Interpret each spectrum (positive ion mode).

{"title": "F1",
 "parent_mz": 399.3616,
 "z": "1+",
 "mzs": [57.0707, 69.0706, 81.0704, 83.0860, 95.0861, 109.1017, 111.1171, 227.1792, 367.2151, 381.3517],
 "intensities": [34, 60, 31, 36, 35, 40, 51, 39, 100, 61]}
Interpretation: Ion C28H47O+, likely [M+H]+ of C28H46O; structure open. Likely class: Steroids and steroid derivatives. Elutes at 2217 s.
Annotated peaks: 57.0707 C4H9+ | 69.0706 C5H9+ | 81.0704 C6H9+ | 83.0860 C6H11+ | 95.0861 C7H11+ | 109.1017 C8H13+ | 111.1171 C8H15+ | 227.1792 C17H23+ loss of C11H24O | 381.3517 C28H45+ loss of H2O
Chance of each structure for C28H46O [M+H]+: CC(C)CC=CC(C)C1CCC2C3=CCC4C(C)C(O)CCC4(C)C3CCC21C: 9% | 27-Nor-4alpha-methyl-5alpha-ergosta-8(14),22-dien-3beta-ol, CCC(C)C=CC(C)C1CCC2=C3CCC4C(C)C(O)CCC4(C)C3CCC21C: 5% | episterol, C=C(CCC(C)C1CCC2C3=CCC4CC(O)CCC4(C)C3CCC21C)C(C)C: 3% | something else: 83%

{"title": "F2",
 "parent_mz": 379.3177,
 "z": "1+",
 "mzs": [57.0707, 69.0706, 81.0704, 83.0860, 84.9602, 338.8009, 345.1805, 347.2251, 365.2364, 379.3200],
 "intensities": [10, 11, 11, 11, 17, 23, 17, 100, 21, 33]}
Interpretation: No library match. No formula scored well. By mass alone: 83.0860 C6H11+, 81.0704 C6H9+, 69.0706 C5H9+. Elutes at 2219 s.

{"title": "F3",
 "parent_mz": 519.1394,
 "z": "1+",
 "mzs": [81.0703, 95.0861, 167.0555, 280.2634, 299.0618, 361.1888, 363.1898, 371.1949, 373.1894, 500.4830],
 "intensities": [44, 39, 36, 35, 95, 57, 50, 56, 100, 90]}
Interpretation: Likely metal adduct ion. This scan alone may not settle the call. Elutes at 2224 s.

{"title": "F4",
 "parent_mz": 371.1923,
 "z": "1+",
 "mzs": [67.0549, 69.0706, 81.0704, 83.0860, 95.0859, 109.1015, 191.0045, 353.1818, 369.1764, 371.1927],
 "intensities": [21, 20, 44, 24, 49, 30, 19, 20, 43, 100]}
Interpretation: Tentative composition C26H28P+. May be an in-source fragment. Elutes at 2257 s.

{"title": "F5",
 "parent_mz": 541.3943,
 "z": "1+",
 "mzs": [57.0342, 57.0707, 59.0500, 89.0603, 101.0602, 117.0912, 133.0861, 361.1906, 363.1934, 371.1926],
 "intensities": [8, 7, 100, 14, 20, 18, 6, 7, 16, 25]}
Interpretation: Tentatively PPG (9), CC(O)COC(C)COC(C)COC(C)COC(C)COC(C)COC(C)COC(C)COC(C)CO (C27H56O10, [M+H]+). Likely class: Organooxygen compounds. Elutes at 2228 s.
Annotated peaks: 57.0342 C3H5O+ | 57.0707 C4H9+ | 59.0500 C3H7O+ | 89.0603 C4H9O2+ | 101.0602 C5H9O2+ | 117.0912 C6H13O2+ | 133.0861 C6H13O3+ | 371.1926 C15H31O10+ loss of C12H26
Chance of each structure for C27H56O10 [M+H]+: PPG (9), CC(O)COC(C)COC(C)COC(C)COC(C)COC(C)COC(C)COC(C)COC(C)CO: 52% | something else: 48%

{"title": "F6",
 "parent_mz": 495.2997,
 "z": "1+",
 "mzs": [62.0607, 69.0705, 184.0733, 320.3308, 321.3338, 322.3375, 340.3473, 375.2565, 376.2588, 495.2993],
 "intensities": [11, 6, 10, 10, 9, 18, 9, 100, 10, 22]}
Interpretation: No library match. No formula scored well. By mass alone: 69.0705 C5H9+, 62.0607 C2H8NO+. Elutes at 2259 s.

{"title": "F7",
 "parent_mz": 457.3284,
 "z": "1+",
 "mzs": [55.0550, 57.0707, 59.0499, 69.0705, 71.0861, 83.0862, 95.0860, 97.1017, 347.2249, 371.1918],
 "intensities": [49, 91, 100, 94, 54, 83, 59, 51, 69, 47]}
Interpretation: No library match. No formula scored well. By mass alone: 97.1017 C7H13+, 95.0860 C7H11+, 83.0862 C6H11+, 71.0861 C5H11+, 69.0705 C5H9+, 59.0499 C3H7O+, 57.0707 C4H9+, 55.0550 C4H7+. Elutes at 2220 s.

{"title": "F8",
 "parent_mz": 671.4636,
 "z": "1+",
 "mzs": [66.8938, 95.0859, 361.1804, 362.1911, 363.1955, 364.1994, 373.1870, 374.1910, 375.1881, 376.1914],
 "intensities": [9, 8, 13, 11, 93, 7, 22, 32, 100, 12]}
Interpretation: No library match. No formula scored well. By mass alone: 95.0859 C7H11+. Elutes at 2220 s.

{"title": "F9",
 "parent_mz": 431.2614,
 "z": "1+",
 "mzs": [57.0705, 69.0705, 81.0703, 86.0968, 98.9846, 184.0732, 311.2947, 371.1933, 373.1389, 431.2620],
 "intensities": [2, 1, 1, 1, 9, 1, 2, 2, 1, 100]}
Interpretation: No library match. No formula scored well. By mass alone: 86.0968 C5H12N+, 81.0703 C6H9+, 69.0705 C5H9+, 57.0705 C4H9+. Elutes at 2230 s.

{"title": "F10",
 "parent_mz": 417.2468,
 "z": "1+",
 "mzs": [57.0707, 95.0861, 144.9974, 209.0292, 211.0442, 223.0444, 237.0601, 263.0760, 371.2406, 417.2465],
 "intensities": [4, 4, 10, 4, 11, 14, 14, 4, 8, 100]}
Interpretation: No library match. No formula scored well. By mass alone: 95.0861 C7H11+, 57.0707 C4H9+. Elutes at 2256 s.

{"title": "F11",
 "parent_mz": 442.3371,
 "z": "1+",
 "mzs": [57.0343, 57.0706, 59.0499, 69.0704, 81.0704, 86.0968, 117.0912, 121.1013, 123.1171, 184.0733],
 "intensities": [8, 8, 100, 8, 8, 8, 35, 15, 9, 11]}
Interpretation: Likely PPG (7), CC(O)COC(C)COC(C)COC(C)COC(C)COC(C)COC(C)CO or a close isomer (C21H44O8, [M+NH4]+). Elutes at 2227 s.
Annotated peaks: 57.0343 C3H5O+ | 57.0706 C4H9+ | 59.0499 C3H7O+ | 69.0704 C5H9+ | 81.0704 C6H9+ | 117.0912 C6H13O2+ | 121.1013 C9H13+ | 123.1171 C9H15+ | 184.0733 C9H12O4+•
Chance of each structure for C21H44O8 [M+NH4]+: PPG (7), CC(O)COC(C)COC(C)COC(C)COC(C)COC(C)COC(C)CO: 32% | CC(O)COCC(C)OCC(C)OCC(C)OCC(C)OCC(C)OCC(C)O: 6% | something else: 62%

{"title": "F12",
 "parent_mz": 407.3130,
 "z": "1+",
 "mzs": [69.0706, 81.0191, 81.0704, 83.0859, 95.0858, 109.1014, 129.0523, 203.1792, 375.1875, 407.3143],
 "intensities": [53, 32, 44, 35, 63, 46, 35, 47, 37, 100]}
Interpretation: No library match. No formula scored well. By mass alone: 109.1014 C8H13+, 95.0858 C7H11+, 83.0859 C6H11+, 81.0704 C6H9+, 69.0706 C5H9+. Elutes at 2259 s.

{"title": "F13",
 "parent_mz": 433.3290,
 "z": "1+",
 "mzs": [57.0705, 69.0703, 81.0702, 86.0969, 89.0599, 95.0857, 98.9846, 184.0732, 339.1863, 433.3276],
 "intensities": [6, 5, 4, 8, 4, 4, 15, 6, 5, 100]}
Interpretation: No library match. No formula scored well. By mass alone: 95.0857 C7H11+, 89.0599 C4H9O2+, 86.0969 C5H12N+, 81.0702 C6H9+, 69.0703 C5H9+, 57.0705 C4H9+. Possible markers: 89.0599 (polyethylene glycol unit). Elutes at 2257 s.

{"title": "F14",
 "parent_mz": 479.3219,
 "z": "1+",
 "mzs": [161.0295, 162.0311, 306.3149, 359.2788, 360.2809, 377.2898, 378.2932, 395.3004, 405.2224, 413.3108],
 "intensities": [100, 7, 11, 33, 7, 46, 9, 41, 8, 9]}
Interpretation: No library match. No formula scored well. Elutes at 2262 s.

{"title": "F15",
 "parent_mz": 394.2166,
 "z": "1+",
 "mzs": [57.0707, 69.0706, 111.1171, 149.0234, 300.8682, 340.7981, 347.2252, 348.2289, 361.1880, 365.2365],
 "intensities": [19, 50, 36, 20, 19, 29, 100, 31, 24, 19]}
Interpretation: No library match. No formula scored well. By mass alone: 111.1171 C8H15+, 69.0706 C5H9+, 57.0707 C4H9+. Elutes at 2240 s.

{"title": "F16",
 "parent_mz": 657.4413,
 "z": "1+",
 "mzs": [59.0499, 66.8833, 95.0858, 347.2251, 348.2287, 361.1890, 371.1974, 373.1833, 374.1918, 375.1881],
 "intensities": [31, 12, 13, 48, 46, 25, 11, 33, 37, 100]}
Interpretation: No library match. No formula scored well. By mass alone: 95.0858 C7H11+, 59.0499 C3H7O+. Elutes at 2222 s.

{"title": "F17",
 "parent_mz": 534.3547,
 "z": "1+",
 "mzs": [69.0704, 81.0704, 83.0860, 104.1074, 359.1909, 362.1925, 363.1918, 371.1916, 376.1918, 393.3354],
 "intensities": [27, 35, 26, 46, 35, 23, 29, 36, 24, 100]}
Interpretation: Ion formula C27H53NO7P+; adduct and structure open. Elutes at 2243 s.

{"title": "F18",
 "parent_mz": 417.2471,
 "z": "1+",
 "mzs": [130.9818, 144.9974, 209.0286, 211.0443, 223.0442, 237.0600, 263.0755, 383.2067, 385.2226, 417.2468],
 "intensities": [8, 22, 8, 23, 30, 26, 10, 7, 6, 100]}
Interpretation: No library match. No formula scored well. Losses from the precursor: CH4O to 385.2226. Elutes at 2226 s.

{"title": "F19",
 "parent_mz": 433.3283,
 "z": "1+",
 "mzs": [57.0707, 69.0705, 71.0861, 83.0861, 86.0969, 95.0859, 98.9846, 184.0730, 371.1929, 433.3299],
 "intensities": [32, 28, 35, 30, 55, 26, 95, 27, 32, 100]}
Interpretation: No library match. No formula scored well. By mass alone: 95.0859 C7H11+, 86.0969 C5H12N+, 83.0861 C6H11+, 71.0861 C5H11+, 69.0705 C5H9+, 57.0707 C4H9+. Elutes at 2222 s.

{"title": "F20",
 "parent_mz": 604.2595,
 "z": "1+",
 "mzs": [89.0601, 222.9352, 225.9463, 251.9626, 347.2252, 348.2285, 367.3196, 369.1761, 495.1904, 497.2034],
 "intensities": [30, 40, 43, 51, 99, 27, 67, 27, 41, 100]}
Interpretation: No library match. No formula scored well. By mass alone: 89.0601 C4H9O2+. Possible markers: 89.0601 (polyethylene glycol unit). Elutes at 2237 s.

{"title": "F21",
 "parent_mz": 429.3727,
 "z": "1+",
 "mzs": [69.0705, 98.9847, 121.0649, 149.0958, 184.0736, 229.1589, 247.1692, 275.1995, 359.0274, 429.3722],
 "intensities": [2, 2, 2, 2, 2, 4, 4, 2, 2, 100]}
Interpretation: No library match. No formula scored well. By mass alone: 121.0649 C8H9O+, 69.0705 C5H9+. Elutes at 2225 s.

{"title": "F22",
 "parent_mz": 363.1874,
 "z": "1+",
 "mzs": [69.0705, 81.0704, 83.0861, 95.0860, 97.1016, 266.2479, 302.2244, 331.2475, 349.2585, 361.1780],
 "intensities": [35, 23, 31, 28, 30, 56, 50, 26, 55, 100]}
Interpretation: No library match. No formula scored well. By mass alone: 97.1016 C7H13+, 95.0860 C7H11+, 83.0861 C6H11+, 81.0704 C6H9+, 69.0705 C5H9+. Elutes at 2256 s.

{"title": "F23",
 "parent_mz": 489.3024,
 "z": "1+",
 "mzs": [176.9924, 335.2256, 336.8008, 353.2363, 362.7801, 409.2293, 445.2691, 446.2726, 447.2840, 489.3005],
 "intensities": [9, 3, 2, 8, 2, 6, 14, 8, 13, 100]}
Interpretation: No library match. No formula scored well. Elutes at 2259 s.

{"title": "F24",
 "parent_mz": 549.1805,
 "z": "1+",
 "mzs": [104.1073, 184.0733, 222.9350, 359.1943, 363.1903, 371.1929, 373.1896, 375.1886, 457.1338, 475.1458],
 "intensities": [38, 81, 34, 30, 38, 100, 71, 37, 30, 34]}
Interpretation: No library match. No formula scored well. By mass alone: 104.1073 C5H14NO+. Possible markers: 104.1073 (choline). Elutes at 2228 s.

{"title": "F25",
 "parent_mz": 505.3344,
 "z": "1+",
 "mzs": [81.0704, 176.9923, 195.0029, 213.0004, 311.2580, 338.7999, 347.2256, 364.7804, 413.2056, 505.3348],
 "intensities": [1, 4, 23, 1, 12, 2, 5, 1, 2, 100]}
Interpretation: Tentative composition C24H50NaO9+. This ion alone may not settle the call. Elutes at 2263 s.

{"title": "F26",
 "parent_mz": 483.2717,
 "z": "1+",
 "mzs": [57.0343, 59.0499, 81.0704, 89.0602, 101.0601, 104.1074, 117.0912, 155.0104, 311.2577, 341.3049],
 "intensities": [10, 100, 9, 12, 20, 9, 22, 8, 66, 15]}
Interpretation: Ion C22H44O9P+, likely [M+H]+ of C22H43O9P; structure open. Likely class: Glycerophospholipids. Elutes at 2247 s.
Annotated peaks: 57.0343 C3H5O+ | 59.0499 C3H7O+ | 81.0704 C6H9+ | 89.0602 C4H9O2+ | 101.0601 C5H9O2+ | 117.0912 C6H13O2+ | 155.0104 C3H8O5P+ | 311.2577 C19H35O3+ loss of C3H9O6P | 341.3049 C21H41O3+ loss of CH3O6P

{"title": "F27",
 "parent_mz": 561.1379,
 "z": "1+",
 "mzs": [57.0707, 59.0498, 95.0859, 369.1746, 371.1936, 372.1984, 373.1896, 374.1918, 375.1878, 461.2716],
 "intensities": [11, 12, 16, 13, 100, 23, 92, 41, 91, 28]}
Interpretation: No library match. No formula scored well. By mass alone: 95.0859 C7H11+, 59.0498 C3H7O+, 57.0707 C4H9+. Elutes at 2256 s.

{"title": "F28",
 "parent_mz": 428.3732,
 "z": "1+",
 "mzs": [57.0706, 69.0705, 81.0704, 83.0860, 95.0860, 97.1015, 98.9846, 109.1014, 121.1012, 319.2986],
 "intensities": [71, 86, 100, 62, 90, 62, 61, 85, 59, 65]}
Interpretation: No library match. Ranked ion formulas (unconfirmed): C25H50NO4+ (85% of fragment height). Assuming C25H50NO4+: fragment formulas: 121.1012 C9H13+, 109.1014 C8H13+, 97.1015 C7H13+, 95.0860 C7H11+, 83.0860 C6H11+, 81.0704 C6H9+, 69.0705 C5H9+, 57.0706 C4H9+. Elutes at 2259 s.

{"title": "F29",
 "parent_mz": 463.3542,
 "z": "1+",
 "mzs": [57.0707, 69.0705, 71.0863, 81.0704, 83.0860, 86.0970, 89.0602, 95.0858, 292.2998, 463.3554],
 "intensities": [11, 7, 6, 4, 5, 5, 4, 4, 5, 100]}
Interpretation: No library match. No formula scored well. By mass alone: 95.0858 C7H11+, 89.0602 C4H9O2+, 86.0970 C5H12N+, 83.0860 C6H11+, 81.0704 C6H9+, 71.0863 C5H11+, 69.0705 C5H9+. Possible markers: 89.0602 (polyethylene glycol unit). Elutes at 2222 s.

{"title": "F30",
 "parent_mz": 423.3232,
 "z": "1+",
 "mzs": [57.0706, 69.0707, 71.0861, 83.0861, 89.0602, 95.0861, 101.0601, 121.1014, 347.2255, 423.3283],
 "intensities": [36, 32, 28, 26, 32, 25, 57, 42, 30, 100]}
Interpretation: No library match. No formula scored well. By mass alone: 121.1014 C9H13+, 101.0601 C5H9O2+, 95.0861 C7H11+, 89.0602 C4H9O2+, 83.0861 C6H11+, 71.0861 C5H11+, 69.0707 C5H9+, 57.0706 C4H9+. Possible markers: 89.0602 (polyethylene glycol unit). Elutes at 2239 s.

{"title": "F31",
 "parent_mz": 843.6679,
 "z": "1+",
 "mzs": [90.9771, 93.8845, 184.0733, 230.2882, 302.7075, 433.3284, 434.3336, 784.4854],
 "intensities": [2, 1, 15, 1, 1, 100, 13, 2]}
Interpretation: Tentatively the lipid MG 22:2 (C25H46O4, [2M+Na]+). This ion alone may not settle the call. Elutes at 2261 s.
Annotated peaks: 184.0733 C9H12O4+• | 433.3284 C25H46NaO4+

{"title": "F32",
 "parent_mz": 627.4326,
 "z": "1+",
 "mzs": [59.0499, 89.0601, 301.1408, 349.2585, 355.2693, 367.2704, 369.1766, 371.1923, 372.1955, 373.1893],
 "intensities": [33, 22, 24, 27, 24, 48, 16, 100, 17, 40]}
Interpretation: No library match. No formula scored well. By mass alone: 89.0601 C4H9O2+, 59.0499 C3H7O+. Possible markers: 89.0601 (polyethylene glycol unit). Elutes at 2230 s.

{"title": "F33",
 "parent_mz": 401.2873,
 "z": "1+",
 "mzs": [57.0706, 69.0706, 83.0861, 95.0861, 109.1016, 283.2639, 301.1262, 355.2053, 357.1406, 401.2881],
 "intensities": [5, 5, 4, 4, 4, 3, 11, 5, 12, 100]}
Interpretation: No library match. No formula scored well. By mass alone: 109.1016 C8H13+, 95.0861 C7H11+, 83.0861 C6H11+, 69.0706 C5H9+, 57.0706 C4H9+. Elutes at 2232 s.

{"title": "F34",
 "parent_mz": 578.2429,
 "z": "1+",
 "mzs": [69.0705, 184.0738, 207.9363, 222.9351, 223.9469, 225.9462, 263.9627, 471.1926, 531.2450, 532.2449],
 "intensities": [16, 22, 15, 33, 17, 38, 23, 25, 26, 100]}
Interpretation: Tentative composition C25H40NO14+. This spectrum alone may not be enough to confirm it. Elutes at 2240 s.

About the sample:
Organism: Bathymodiolus azoricus
Instrument: Q Exactive
Preparation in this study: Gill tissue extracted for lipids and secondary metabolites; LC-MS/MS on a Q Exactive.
Sample metadata: material: gill tissue
Title: Bathymodiolus comp
